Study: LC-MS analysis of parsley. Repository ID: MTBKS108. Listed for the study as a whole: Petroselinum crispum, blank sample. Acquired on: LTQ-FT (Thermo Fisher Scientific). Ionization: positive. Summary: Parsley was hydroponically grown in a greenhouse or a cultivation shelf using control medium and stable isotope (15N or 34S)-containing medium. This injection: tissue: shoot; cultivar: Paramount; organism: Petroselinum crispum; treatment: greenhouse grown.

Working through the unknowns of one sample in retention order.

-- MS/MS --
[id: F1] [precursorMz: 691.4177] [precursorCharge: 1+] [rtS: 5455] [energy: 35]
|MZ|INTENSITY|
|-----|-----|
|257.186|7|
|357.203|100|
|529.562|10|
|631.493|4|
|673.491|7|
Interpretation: Best ion formula, uncertain: C40H60NaO8+. Confidence 0.57.
Peak assignments: m/z 357.203 C20H30NaO4+

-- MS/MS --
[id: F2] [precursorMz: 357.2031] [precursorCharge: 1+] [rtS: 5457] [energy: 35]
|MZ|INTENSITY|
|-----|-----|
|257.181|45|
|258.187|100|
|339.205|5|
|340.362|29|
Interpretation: Best ion formula, uncertain: C20H30NaO4+. This ion alone may not settle the call. Some main peaks are unassigned, so the spectrum may be mixed.

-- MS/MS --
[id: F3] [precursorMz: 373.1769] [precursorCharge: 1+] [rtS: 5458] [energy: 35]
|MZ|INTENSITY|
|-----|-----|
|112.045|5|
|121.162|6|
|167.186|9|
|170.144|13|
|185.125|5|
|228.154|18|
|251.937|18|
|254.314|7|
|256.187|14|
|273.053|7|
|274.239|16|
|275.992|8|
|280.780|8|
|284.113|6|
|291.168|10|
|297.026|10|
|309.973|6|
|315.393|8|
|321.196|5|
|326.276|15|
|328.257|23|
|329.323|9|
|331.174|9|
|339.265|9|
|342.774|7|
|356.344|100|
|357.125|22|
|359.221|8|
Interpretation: Best ion formula, uncertain: C20H30KO4+. This ion alone may not settle the call. Some main peaks are unassigned, so the spectrum may be mixed.

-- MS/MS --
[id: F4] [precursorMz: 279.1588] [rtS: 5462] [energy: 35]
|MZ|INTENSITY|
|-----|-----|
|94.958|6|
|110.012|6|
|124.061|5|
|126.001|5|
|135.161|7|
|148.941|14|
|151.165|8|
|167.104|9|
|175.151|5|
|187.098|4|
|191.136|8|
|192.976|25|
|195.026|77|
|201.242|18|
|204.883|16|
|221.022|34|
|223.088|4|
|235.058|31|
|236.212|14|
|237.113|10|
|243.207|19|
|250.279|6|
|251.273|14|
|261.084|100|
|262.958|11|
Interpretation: Best ion formula, uncertain: C16H23O4+. Some main peaks are unassigned, so the spectrum may be mixed.

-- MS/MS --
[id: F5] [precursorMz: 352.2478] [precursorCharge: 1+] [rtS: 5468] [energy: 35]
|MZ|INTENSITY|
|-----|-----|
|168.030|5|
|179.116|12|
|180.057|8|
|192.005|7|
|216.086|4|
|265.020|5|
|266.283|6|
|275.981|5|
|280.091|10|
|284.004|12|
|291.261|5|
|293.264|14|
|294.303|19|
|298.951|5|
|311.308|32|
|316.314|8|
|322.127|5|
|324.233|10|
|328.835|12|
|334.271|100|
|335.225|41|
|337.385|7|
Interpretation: Best ion formula, uncertain: C20H34NO4+. Some main peaks are unassigned, so the spectrum may be mixed.

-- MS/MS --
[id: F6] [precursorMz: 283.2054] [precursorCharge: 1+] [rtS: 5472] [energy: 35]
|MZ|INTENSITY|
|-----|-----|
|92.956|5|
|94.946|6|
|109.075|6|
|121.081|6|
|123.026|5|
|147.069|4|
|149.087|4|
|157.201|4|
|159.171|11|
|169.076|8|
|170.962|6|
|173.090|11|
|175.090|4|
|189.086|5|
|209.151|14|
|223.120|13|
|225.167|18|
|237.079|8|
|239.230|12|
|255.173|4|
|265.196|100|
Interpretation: Best ion formula, uncertain: C20H27O+. Confidence 0.67.
Peak assignments: m/z 265.196 C20H25+ (H2O lost); m/z 255.173 C18H23O+ (C2H4 lost)

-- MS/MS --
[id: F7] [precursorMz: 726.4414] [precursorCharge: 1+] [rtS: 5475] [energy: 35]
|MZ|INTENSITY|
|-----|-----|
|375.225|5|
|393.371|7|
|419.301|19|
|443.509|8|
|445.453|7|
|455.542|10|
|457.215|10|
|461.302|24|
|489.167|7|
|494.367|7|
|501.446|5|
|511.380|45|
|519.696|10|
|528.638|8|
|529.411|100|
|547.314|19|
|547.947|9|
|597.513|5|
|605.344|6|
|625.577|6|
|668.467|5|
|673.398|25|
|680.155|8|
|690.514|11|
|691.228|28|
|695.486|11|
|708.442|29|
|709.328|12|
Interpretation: Ranked ion formulas (unconfirmed): C38H64NO12+ 0.18. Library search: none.

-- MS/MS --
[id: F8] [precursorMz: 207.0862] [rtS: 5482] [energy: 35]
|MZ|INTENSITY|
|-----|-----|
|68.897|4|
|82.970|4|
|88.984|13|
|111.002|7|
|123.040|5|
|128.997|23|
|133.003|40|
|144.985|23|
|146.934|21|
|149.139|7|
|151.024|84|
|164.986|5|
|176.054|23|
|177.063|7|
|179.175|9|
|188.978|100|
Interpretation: Mass differences fit C4H8 to 151.024. Formula: undetermined. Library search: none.
